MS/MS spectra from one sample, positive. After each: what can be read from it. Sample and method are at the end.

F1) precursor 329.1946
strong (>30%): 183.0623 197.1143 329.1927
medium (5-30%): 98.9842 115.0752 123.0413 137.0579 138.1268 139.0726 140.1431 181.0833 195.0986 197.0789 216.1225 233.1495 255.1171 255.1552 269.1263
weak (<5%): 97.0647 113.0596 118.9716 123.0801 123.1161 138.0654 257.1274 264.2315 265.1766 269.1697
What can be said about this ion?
Small ions: 140.1431 C9H18N+, 138.1268 C9H16N+, 138.0654 C6H8N3O+, 123.1161 C9H15+. Retention 5.3 min.

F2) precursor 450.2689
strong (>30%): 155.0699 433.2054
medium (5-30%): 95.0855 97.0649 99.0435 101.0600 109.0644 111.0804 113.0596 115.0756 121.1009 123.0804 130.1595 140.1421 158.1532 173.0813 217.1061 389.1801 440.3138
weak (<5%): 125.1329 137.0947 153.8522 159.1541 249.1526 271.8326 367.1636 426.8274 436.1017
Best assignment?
Small ions: 140.1421 C9H18N+, 130.1595 C8H20N+, 121.1009 C9H13+, 115.0756 C6H11O2+, 111.0804 C7H11O+, 101.0600 C5H9O2+, 97.0649 C6H9O+, 95.0855 C7H11+. Retention 5.5 min.

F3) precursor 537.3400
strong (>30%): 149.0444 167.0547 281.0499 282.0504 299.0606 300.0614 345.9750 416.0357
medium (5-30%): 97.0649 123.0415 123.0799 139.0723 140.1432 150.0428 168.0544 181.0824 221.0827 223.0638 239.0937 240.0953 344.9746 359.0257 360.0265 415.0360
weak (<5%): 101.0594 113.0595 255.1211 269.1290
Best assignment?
Small ions: 140.1432 C9H18N+, 97.0649 C6H9O+. Retention 5.5 min.

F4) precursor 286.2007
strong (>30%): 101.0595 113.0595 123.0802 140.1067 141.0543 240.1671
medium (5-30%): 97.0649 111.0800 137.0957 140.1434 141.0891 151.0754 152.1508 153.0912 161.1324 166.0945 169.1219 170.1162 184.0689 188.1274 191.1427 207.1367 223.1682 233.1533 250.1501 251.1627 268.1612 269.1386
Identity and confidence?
Tentative composition C15H28NO4+. A better scan would help confirm this. Retention 5.5 min.
Assigned peaks: 97.0649 C6H9O+ | 101.0595 C5H9O2+ | 111.0800 C7H11O+ | 113.0595 C6H9O2+ | 123.0802 C8H11O+ | 137.0957 C9H13O+ | 140.1067 C8H14NO+ | 140.1434 C9H18N+ | 141.0543 C7H9O3+ | 151.0754 C9H11O2+ | 153.0912 C9H13O2+ | 161.1324 C12H17+ | 169.1219 C10H17O2+ | 170.1162 C9H16NO2+ | 188.1274 C9H18NO3+ | 191.1427 C13H19O+ | 207.1367 C13H19O2+ | 223.1682 C14H23O2+ | 233.1533 C15H21O2+ | 251.1627 C15H23O3+

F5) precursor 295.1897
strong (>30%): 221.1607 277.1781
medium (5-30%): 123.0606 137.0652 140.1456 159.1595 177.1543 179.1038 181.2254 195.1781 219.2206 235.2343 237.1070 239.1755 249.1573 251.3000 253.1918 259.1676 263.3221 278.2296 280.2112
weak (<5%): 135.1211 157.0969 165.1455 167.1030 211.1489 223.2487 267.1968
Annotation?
The ion is C17H27O4+. Much of the strong signal is not assigned to this ion. Retention 5.5 min.

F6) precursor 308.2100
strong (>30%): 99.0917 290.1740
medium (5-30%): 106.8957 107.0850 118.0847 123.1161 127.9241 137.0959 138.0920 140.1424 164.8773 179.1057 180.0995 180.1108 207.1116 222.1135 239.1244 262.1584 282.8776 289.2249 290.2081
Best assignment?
Small ions: 140.1424 C9H18N+, 123.1161 C9H15+, 107.0850 C8H11+, 99.0917 C5H11N2+. Retention 5.4 min.

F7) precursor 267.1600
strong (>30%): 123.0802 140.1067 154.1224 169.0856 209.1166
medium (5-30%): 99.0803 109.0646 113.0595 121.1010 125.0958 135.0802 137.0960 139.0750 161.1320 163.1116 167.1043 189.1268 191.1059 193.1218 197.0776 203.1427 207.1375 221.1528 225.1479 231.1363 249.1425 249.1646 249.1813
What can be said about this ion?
Small ions: 161.1320 C12H17+, 121.1010 C9H13+. Retention 5.4 min.

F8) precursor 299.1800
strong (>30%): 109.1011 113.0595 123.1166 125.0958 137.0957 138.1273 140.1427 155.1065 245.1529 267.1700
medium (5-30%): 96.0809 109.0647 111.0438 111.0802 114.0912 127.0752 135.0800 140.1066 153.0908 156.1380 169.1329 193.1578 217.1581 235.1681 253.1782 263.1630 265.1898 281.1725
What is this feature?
Small ions: 140.1427 C9H18N+, 138.1273 C9H16N+, 123.1166 C9H15+, 109.1011 C8H13+, 96.0809 C6H10N+. Retention 5.4 min.

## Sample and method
Source: Homo sapiens
Mass spectrometer: LTQ Orbitrap Velos
Time: 0 h
Material: primary human airway epithelial cells
Treatment: mock infection
Method: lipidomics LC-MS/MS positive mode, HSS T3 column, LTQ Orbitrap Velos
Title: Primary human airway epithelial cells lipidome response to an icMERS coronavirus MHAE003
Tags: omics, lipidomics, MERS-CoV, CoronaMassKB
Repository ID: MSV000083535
